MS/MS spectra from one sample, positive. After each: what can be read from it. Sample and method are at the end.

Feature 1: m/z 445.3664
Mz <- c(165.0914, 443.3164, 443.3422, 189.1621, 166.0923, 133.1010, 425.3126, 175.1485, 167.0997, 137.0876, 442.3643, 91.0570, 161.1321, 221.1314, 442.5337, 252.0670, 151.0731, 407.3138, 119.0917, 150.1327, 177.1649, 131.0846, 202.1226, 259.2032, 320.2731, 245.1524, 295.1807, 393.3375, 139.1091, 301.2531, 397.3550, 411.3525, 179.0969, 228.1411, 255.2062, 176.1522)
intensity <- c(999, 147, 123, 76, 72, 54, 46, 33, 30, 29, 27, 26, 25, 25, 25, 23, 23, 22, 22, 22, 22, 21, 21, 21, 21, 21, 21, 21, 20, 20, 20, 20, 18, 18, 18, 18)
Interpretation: Tentative composition C29H49O3+. Retention 9.7 min.
Assigned peaks: 165.0914: C10H13O2+; 133.1010: C10H13+

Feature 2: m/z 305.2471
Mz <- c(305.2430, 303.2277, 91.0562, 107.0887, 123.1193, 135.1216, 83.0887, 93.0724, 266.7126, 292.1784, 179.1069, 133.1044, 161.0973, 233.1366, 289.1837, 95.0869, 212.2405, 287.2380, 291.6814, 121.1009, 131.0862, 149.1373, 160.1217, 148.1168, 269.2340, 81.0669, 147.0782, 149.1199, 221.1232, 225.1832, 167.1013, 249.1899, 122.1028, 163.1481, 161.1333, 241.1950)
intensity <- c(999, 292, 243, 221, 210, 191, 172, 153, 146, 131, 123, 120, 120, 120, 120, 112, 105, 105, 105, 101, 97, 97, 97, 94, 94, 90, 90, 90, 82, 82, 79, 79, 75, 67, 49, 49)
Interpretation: By mass alone: 163.1481 C12H19+, 131.0862 C10H11+, 121.1009 C9H13+. No formula scored well. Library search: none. Retention 9.7 min.

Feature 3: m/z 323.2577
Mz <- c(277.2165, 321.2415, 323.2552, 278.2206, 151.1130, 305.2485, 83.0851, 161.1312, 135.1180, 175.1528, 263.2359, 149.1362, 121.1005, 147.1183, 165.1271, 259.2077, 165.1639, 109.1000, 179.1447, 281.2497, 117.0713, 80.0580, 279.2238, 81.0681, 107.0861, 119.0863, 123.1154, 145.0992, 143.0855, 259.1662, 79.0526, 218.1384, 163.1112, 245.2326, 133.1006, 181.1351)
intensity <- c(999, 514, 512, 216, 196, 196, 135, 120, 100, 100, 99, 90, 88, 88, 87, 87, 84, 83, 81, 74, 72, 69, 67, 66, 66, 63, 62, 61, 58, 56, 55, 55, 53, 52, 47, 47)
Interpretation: Neutral losses: C2H6O to 277.2165. Candidate ion formulas, none certain: C20H35O3+, score 0.92. If right, neutral C20H34O3, [M+H]+. Assuming C20H35O3+: fragments: 305.2485 C20H33O2+, 277.2165 C18H29O2+, 263.2359 C18H31O+, 165.1639 C12H21+, 165.1271 C11H17O+, 163.1112 C11H15O+, 143.0855 C11H11+, 133.1006 C10H13+, 121.1005 C9H13+, 109.1000 C8H13+, 107.0861 C8H11+, 83.0851 C6H11+. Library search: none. Retention 9.8 min.

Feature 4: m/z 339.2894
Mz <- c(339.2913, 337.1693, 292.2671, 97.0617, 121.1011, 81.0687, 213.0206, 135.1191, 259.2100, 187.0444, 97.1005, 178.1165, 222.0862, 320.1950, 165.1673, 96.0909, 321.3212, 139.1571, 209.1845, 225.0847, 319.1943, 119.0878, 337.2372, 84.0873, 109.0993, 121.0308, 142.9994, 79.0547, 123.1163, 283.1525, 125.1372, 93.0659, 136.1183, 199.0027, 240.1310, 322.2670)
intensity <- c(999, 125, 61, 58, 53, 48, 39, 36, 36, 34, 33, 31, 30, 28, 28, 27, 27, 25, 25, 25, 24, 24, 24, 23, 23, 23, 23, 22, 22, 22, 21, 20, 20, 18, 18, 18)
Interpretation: By mass alone: 123.1163 C9H15+, 121.1011 C9H13+, 97.1005 C7H13+, 79.0547 C6H7+. No formula scored well. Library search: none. Retention 9.8 min.

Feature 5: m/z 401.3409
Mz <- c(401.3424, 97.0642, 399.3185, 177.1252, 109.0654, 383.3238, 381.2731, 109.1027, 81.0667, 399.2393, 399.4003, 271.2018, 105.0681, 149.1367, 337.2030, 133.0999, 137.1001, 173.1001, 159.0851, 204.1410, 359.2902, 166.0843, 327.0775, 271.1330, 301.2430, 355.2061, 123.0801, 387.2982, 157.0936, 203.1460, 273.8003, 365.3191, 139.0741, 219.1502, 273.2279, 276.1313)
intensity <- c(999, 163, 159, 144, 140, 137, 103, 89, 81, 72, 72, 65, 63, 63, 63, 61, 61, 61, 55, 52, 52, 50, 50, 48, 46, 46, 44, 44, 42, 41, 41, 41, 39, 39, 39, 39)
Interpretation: Tentative composition C27H45O2+. Retention 9.8 min.

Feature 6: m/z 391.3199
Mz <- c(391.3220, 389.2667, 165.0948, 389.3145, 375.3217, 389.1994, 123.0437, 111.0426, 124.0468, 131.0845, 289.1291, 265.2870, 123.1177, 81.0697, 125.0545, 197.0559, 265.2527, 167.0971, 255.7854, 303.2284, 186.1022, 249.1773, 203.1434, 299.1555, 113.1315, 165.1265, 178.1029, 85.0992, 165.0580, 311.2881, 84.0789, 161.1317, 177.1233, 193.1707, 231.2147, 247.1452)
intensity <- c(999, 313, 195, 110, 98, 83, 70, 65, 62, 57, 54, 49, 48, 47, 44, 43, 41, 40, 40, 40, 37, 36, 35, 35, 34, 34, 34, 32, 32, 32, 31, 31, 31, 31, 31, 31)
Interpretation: Tentative composition C25H43O3+. This scan alone may not settle the call. Retention 9.8 min.

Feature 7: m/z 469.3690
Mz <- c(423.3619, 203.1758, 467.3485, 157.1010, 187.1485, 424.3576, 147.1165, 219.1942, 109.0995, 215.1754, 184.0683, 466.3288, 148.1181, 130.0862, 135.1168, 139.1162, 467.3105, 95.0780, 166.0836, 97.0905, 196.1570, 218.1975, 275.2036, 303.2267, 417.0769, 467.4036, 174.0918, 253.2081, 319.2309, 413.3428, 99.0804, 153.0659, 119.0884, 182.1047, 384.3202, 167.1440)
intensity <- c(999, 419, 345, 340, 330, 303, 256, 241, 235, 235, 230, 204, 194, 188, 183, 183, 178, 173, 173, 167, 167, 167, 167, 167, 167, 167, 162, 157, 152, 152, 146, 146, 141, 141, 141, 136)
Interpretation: Tentative composition C31H49O3+. Some main peaks are unassigned, so the spectrum may be mixed. Retention 9.8 min.

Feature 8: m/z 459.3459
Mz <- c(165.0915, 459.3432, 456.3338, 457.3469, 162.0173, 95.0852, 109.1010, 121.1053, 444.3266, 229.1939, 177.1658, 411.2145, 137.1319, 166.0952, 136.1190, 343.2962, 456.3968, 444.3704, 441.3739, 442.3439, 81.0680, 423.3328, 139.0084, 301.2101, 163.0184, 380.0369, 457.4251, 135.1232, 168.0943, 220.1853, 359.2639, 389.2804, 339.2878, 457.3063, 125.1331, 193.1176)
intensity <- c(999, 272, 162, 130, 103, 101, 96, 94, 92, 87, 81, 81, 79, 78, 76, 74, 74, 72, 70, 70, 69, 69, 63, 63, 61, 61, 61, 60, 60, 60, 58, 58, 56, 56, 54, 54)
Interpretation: Tentative composition C29H47O4+. Likely class: Prenol lipids. Retention 9.8 min.
Assigned peaks: 459.3432: C29H47O4+ precursor; 339.2878: C21H39O3+; 229.1939: C17H25+; 165.0915: C10H13O2+; 137.1319: C10H17+; 125.1331: C9H17+; 109.1010: C8H13+; 95.0852: C7H11+

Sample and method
Organism or sample type: Mus musculus
Instrument: maXis
Preparation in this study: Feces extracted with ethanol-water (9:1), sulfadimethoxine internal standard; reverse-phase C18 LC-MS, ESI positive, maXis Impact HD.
Antibiotics: none
Method: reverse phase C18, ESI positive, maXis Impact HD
Strain: FVB
Extract: ethanol-water (9:1)
Material: feces
Time: 4 months
Treatment: normal chow diet
Health: no IgA
Project: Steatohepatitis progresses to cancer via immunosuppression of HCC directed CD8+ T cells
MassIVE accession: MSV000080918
